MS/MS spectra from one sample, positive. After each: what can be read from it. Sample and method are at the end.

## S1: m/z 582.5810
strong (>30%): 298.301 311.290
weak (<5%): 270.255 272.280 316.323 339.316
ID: Ion formula C37H76NO3+; adduct and structure open. A better scan would help confirm this. RT = 3598 s

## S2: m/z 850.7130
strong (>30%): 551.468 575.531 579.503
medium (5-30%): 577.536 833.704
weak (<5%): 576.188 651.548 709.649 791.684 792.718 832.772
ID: Best ion formula, uncertain: C51H96NO8+. A better scan would help confirm this. RT = 3591 s

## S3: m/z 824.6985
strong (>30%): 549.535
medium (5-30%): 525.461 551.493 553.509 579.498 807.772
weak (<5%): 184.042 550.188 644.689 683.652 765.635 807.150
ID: Best ion formula, uncertain: C49H94NO8+. A better scan would help confirm this. RT = 3577 s

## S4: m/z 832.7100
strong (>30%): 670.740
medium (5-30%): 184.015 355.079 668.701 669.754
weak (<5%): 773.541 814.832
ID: Best ion formula, uncertain: C48H96NO9+. The selected precursor is its M+2 isotope peak. RT = 3499 s

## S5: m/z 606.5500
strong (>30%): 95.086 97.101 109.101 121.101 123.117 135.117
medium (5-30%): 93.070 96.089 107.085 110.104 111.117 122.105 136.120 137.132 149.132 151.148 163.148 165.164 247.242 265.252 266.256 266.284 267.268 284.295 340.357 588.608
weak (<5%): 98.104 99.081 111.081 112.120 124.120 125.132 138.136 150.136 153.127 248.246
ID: Fragments with one fitting formula: 149.132 C11H17+, 135.117 C10H15+, 123.117 C9H15+, 121.101 C9H13+, 111.117 C8H15+, 109.101 C8H13+, 97.101 C7H13+, 95.086 C7H11+. RT = 3533 s

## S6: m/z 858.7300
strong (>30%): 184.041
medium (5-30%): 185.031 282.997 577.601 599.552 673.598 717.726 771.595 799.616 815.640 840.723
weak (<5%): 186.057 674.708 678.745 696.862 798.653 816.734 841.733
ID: Best ion formula, uncertain: C50H98NO9+. The selected precursor is its M+2 isotope peak. RT = 3599 s

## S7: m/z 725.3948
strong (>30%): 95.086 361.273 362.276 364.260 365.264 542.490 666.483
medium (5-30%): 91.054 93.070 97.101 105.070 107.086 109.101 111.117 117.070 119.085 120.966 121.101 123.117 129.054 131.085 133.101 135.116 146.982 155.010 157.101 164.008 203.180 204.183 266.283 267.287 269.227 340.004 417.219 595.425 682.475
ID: Fragments with one fitting formula: 135.116 C10H15+, 133.101 C10H13+, 123.117 C9H15+, 121.101 C9H13+, 119.085 C9H11+, 109.101 C8H13+, 97.101 C7H13+, 95.086 C7H11+. RT = 3485 s

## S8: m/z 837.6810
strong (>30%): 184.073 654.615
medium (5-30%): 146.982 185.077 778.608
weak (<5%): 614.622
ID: Fragments: 778.608 C44H86NNaO6P+, 146.982 C2H5NaO4P+. Likely the lipid SM 42:1;O2 (C47H95N2O6P, [M+Na]+). Estimated probability 0.81. RT = 3543 s

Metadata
Sample origin: Homo sapiens
Acquired on: LTQ Orbitrap Velos
Preparation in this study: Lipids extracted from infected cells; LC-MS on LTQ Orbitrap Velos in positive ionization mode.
Strain: 2B4
Time: 12 h post-infection
Treatment: icSARS-CoV delta ORF6 mutant infection
Dose: MOI 5
Method: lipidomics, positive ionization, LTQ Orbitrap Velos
Material: cells
Project: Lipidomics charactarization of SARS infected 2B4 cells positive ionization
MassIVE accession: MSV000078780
